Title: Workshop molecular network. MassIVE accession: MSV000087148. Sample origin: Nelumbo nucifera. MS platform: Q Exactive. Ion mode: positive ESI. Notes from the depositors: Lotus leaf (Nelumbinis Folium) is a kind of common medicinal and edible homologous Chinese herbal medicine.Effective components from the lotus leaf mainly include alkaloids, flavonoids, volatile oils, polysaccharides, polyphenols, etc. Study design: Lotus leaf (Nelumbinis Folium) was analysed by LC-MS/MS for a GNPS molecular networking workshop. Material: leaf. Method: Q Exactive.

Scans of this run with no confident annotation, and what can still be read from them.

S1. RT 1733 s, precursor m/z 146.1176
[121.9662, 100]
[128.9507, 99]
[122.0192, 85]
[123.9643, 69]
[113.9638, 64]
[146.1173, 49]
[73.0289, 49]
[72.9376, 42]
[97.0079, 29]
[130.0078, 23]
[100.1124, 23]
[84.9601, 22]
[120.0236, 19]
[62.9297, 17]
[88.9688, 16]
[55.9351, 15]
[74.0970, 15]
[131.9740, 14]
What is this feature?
Tentative composition C7H16NO2+. Much of the strong signal is not assigned to this ion.

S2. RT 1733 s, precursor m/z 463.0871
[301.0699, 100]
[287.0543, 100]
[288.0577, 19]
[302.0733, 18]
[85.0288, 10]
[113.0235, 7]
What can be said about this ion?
Tentative composition C21H19O12+. This spectrum alone may not be enough to confirm it.

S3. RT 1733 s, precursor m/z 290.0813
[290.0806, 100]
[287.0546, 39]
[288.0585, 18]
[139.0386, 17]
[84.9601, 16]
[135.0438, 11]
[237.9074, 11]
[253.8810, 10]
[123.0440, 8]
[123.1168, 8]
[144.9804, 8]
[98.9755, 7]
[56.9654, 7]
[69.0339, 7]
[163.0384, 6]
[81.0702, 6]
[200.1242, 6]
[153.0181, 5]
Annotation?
Low-mass fragments fit 153.0181 C7H5O4+, 139.0386 C7H7O3+, 123.0440 C7H7O2+, 81.0702 C6H9+, 69.0339 C4H5O+.

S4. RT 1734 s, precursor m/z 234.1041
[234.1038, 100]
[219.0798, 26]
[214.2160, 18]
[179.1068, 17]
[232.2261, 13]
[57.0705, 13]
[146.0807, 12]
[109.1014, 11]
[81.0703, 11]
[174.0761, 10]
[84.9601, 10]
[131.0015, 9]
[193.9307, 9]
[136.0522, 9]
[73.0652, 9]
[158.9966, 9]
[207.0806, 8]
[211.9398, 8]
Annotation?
Low-mass fragments fit 81.0703 C6H9+.

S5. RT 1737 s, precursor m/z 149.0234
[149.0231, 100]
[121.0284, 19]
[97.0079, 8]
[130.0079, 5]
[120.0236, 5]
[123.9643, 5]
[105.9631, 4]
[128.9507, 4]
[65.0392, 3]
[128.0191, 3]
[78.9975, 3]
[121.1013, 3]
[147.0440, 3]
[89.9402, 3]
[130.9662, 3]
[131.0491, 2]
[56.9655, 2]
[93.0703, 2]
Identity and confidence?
Ion formula C8H5O3+; adduct and structure open.

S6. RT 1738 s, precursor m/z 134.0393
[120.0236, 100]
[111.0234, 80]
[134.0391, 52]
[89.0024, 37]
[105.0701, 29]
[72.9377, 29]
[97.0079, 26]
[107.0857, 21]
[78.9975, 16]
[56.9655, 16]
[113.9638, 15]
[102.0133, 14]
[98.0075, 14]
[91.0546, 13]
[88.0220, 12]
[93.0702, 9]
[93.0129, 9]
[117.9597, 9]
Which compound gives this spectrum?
Mass differences fit CH4O to 102.0133.

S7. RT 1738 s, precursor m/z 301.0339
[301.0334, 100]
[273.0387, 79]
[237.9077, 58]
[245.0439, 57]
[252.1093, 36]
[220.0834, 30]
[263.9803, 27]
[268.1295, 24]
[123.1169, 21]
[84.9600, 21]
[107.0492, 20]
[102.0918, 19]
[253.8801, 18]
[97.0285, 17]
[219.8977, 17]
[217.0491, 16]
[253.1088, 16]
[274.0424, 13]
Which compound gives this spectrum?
Ion formula C15H9O7+; adduct and structure open.

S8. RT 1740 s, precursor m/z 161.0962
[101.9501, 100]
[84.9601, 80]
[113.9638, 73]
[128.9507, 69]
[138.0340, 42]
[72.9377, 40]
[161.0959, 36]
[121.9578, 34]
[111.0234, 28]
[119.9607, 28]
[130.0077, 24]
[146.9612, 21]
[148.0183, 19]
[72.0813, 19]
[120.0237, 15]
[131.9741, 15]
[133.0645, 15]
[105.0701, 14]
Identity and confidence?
Tentative composition C11H13O+. This spectrum alone may not be enough to confirm it. Much of the strong signal is not assigned to this ion.

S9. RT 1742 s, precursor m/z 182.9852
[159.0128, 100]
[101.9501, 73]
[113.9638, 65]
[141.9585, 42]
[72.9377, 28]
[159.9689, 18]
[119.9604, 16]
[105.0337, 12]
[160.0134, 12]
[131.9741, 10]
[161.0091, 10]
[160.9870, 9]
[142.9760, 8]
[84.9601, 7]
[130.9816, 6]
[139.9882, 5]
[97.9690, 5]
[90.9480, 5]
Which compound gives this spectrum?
Likely inorganic or metal-containing ion. (p = 0.80)

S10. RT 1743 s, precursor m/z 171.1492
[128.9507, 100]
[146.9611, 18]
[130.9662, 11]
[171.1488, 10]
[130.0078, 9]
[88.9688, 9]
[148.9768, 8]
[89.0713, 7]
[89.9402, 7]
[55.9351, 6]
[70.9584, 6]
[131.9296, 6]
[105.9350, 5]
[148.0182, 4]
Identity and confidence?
Tentative composition C9H19N2O+. This spectrum alone may not be enough to confirm it. Much of the strong signal is not assigned to this ion.

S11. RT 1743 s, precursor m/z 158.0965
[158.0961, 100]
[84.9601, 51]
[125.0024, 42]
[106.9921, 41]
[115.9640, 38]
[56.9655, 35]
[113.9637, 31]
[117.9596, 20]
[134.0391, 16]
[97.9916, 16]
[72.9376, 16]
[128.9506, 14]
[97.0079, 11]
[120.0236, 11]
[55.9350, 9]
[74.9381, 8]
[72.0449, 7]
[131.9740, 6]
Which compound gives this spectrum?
Not annotated.

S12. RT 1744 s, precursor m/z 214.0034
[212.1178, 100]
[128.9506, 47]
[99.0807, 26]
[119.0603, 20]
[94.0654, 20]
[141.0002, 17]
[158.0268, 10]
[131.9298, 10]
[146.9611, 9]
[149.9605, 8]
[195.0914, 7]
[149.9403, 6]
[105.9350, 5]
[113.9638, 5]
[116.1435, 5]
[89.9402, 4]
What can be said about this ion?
No confident match or formula.

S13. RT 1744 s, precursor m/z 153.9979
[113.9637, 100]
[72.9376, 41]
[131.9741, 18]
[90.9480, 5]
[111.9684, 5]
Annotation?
Likely inorganic or metal-containing ion. (p = 0.80)

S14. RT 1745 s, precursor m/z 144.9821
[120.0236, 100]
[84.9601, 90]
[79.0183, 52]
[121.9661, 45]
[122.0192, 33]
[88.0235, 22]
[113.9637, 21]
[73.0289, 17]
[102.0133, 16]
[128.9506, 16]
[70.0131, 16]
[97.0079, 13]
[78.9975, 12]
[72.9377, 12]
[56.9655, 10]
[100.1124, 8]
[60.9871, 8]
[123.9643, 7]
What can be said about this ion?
Mass differences fit C2H4O2 to 84.9601.

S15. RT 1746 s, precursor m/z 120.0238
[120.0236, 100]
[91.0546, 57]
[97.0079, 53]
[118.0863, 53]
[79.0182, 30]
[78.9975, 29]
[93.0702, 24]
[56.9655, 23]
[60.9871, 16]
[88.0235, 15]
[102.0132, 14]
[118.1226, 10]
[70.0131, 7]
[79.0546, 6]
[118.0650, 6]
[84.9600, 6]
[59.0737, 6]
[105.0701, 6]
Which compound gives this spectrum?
Mass differences fit H2O to 102.0132.
